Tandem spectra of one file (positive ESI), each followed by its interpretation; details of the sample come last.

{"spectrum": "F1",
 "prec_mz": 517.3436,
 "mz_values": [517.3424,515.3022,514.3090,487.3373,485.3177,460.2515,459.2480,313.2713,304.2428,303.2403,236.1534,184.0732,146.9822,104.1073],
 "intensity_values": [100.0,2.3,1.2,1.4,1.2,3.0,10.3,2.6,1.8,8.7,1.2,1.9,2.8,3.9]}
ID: Precursor loses CH4O to 485.3177. By mass alone: 104.1073 C5H14NO+. Commonly read as 104.1073 (choline), though other structures fit. No confident formula. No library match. Retention time: 398 s.

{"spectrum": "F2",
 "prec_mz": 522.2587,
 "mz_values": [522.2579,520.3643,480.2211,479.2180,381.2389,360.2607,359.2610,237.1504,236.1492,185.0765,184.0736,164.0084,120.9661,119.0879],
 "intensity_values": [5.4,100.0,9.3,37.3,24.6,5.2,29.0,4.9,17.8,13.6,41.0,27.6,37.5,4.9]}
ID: The ion is C25H42NNaO7P+. Retention time: 366 s.

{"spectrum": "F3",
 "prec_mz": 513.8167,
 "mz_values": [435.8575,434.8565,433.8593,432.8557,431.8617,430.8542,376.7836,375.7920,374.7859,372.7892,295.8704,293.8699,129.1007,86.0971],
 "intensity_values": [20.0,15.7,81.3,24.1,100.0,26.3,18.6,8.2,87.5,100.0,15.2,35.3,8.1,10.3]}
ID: Reads as inorganic or metal-containing ion. Retention time: 270 s.

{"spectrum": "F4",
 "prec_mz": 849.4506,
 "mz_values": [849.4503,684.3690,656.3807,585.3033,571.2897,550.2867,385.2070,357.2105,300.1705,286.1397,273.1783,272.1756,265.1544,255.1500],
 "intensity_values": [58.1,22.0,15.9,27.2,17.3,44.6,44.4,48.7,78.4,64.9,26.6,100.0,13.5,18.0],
 "ann": ["C43H61N8O10+ precursor","","","","","","","","C17H22N3O2+","C12H20N3O5+","","C16H22N3O+","C14H21N2O3+","C16H19N2O+"]}
ID: [M+H]+ of C43H60N8O10; a weak lead is CCC(C)C(NC(=O)C(N)Cc1c[nH]c2ccccc12)C(=O)NC(CC(C)C)C(=O)NCC(=O)NC(CC(=O)O)C(=O)NC(C(=O)NC(Cc1ccccc1)C(=O)O)C(C)C or something close to it. Likely class: Polypeptides. Retention time: 290 s.

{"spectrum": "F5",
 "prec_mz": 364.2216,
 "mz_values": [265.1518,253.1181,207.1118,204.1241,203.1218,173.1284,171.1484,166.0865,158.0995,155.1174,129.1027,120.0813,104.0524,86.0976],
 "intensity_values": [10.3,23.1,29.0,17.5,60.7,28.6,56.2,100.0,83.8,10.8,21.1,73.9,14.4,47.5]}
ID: C19H30N3O4+; most likely C19H29N3O4 as [M+H]+. No structure assigned. Retention time: 244 s.

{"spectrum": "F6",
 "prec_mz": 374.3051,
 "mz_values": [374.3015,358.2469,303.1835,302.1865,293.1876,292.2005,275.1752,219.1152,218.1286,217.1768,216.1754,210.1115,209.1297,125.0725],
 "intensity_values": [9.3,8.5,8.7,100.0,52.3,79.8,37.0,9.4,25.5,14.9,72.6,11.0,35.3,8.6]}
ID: Best ion formula, uncertain: C24H40NO2+. A better scan would help confirm this. Much of the strong signal is not assigned to this ion. Retention time: 362 s.

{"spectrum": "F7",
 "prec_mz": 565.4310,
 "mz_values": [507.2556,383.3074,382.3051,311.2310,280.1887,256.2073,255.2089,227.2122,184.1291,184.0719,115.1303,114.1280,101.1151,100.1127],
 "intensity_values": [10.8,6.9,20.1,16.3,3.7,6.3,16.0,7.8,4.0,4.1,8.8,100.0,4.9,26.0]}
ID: By mass alone: 114.1280 C7H16N+, 100.1127 C6H14N+. No confident formula. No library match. Retention time: 352 s.

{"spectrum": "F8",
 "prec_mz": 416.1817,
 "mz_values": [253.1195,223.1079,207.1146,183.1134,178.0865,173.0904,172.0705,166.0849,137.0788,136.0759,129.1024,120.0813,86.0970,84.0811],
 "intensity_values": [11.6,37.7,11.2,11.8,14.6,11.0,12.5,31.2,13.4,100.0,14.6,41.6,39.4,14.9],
 "ann": ["C12H17N2O4+","C11H15N2O3+","","C9H15N2O2+","C10H12NO2+","","","","","C8H10NO+","C6H13N2O+","C8H10N+","C5H12N+","C5H10N+"]}
ID: [M+H]+ of C21H25N3O6; a weak lead is Tyr-Ser-Phe, NC(Cc1ccc(O)cc1)C(=O)NC(CO)C(=O)NC(Cc1ccccc1)C(=O)O or something close to it. Retention time: 236 s.
Structure candidates for C21H25N3O6 [M+H]+, most likely first: Tyr-Ser-Phe, NC(Cc1ccc(O)cc1)C(=O)NC(CO)C(=O)NC(Cc1ccccc1)C(=O)O, p=66% | other, p=34%

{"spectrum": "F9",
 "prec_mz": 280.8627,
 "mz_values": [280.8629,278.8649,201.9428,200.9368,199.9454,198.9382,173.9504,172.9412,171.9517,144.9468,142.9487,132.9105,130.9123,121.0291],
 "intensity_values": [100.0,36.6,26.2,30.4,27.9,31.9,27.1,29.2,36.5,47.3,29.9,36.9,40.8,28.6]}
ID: Reads as inorganic or metal-containing ion. Retention time: 314 s.

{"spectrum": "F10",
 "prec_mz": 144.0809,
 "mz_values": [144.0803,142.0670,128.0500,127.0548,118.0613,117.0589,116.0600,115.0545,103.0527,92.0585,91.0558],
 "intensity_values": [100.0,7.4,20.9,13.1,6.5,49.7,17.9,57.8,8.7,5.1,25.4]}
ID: The ion is C10H10N+. This ion alone may not settle the call. Retention time: 206 s.

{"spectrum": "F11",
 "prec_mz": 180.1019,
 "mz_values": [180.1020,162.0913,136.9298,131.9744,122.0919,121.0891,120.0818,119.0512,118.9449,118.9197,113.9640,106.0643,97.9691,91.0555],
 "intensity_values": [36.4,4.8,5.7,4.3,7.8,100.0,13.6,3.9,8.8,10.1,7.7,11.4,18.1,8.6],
 "ann": ["C10H14NO2+ precursor","C10H12NO+ (H2O lost)","","","","C8H11N+•","C8H10N+ (C2H4O2 lost)","","","","","C7H8N+ (C3H6O2 lost)","",""]}
ID: Best ion formula, uncertain: C10H14NO2+. The call may need more than this one scan. Retention time: 63 s.

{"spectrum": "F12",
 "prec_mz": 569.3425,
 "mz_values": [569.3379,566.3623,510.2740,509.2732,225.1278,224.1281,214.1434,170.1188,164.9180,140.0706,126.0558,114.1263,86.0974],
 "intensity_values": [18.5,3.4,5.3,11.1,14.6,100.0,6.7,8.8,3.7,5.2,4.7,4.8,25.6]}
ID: By mass alone: 170.1188 C9H16NO2+, 86.0974 C5H12N+. Commonly read as 86.0974 (leucine or isoleucine immonium), though other structures fit. Tentative formulas, best first: C29H49N2O9+, score 0.23. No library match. Retention time: 359 s.

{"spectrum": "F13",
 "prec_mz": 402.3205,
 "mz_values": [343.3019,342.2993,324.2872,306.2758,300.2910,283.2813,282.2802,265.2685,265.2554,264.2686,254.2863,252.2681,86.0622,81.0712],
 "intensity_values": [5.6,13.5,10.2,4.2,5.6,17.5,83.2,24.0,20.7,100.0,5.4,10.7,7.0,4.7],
 "ann": ["","C20H40NO3+ (C2H4O2 lost)","","","C18H38NO2+","","C18H36NO+","","","C18H34N+","","C17H34N+","",""]}
ID: Best ion formula, uncertain: C22H44NO5+. This ion alone may not settle the call. Retention time: 437 s.

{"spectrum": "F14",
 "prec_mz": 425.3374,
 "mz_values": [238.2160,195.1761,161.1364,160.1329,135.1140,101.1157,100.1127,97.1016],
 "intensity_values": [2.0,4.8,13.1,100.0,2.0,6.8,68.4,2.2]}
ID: Tentative formulas, best first: C24H45N2O4+, score 0.75. If right, neutral C24H44N2O4, [M+H]+. Assuming C24H45N2O4+: fragments: 160.1329 C8H18NO2+, 100.1127 C6H14N+. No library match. Retention time: 464 s.

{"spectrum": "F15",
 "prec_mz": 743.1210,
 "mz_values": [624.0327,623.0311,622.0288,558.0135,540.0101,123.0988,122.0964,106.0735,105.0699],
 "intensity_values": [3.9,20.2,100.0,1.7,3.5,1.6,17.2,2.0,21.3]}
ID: By mass alone: 122.0964 C8H12N+, 105.0699 C8H9+. No confident formula. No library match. Retention time: 131 s.

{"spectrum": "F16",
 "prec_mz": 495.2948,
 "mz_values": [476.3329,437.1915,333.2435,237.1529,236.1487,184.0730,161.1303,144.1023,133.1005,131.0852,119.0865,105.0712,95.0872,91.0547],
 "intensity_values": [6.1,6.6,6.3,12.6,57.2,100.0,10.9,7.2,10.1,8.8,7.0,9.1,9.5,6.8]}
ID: By mass alone: 144.1023 C7H14NO2+, 133.1005 C10H13+, 131.0852 C10H11+, 119.0865 C9H11+, 91.0547 C7H7+. No confident formula. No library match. Retention time: 372 s.

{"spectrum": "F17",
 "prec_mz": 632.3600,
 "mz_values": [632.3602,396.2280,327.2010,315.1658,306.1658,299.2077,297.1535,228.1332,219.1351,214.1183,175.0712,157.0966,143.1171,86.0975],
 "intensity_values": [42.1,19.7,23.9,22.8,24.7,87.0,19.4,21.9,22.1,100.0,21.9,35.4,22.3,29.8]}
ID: By mass alone: 86.0975 C5H12N+. Commonly read as 86.0975 (leucine or isoleucine immonium), though other structures fit. No confident formula. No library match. Retention time: 245 s.

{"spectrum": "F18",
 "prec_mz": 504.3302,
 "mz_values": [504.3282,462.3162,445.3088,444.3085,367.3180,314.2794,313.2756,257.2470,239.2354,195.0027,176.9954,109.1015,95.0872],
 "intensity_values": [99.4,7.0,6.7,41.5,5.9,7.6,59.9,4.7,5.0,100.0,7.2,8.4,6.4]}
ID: Precursor loses C2H4O2 to 444.3085. By mass alone: 109.1015 C8H13+. No confident formula. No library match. Retention time: 438 s.

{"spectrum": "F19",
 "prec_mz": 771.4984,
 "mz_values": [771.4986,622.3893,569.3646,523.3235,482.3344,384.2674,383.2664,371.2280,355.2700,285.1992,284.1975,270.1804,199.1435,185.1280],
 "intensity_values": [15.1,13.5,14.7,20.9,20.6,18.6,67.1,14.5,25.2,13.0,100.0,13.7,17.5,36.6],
 "ann": ["C36H67N8O10+ precursor","C27H54N6O10+•","","","","","","","C18H35N4O3+","","C14H26N3O3+","","C10H19N2O2+","C9H17N2O2+"]}
ID: Best ion formula, uncertain: C36H67N8O10+. Retention time: 265 s.

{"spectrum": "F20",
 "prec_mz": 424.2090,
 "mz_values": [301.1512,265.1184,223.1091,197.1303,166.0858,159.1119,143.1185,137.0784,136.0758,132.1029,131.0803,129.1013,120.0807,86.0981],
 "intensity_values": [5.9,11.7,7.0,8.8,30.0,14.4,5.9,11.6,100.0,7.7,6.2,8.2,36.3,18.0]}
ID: By mass alone: 143.1185 C7H15N2O+, 132.1029 C6H14NO2+, 120.0807 C8H10N+. Commonly read as 120.0807 (phenylalanine immonium), though other structures fit. No confident formula. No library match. Retention time: 235 s.

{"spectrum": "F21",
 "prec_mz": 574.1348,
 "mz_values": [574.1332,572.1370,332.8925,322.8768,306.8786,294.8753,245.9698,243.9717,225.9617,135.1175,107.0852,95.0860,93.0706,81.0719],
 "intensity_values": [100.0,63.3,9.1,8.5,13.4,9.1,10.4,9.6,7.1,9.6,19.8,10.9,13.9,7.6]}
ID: By mass alone: 135.1175 C10H15+, 107.0852 C8H11+, 95.0860 C7H11+, 93.0706 C7H9+. No confident formula. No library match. Retention time: 316 s.

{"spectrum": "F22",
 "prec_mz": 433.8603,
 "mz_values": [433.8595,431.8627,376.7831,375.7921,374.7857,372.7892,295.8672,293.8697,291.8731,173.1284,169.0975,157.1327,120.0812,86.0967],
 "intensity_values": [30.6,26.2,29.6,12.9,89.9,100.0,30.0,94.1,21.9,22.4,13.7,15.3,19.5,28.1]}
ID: Reads as inorganic or metal-containing ion. Retention time: 241 s.

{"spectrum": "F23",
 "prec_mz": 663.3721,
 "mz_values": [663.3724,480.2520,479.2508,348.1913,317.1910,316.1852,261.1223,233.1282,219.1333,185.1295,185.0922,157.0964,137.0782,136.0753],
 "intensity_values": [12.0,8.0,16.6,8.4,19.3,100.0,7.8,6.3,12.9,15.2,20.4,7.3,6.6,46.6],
 "ann": ["C30H52N6NaO9+ precursor","","","","","C12H27N3NaO5+","","C13H17N2O2+","","","C8H13N2O3+","","","C8H10NO+"]}
ID: Best ion formula, uncertain: C30H52N6NaO9+. This ion alone may not settle the call. Retention time: 254 s.

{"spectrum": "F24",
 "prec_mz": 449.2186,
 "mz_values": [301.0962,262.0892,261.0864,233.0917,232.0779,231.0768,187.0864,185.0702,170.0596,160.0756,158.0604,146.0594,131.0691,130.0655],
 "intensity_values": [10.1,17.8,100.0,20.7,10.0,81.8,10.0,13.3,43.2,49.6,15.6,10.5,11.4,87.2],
 "ann": ["C19H13N2O2+","","C13H13N2O4+","C12H13N2O3+","","C12H11N2O3+","C11H11N2O+","C11H9N2O+","C11H8NO+","C10H10NO+","C10H8NO+","C9H8NO+","","C9H8N+"]}
ID: Best ion formula, uncertain: C25H29N4O4+. Retention time: 253 s.
Structure candidates for C25H28N4O4 [M+H]+, most likely first: C[N+](C)(C)C(Cc1c[nH]c2c(O)cccc12)C(=O)NC(Cc1c[nH]c2ccccc12)C(=O)[O-], p=17% | C[N+](C)(C)C(Cc1c[nH]c2c(O)cccc12)C(=O)NC(Cc1cc2ccccc2[nH]1)C(=O)[O-], p=6% | other, p=77%

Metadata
Species: Kyphosus cinerascens
Mass spectrometer: maXis
Preparation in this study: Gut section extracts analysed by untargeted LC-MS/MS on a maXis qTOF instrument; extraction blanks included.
Setting: wild-caught
Material: stomach
Treatment: wild diet
Title: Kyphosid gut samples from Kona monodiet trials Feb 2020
Tags: fish, seaweed, digestion, metabolomics
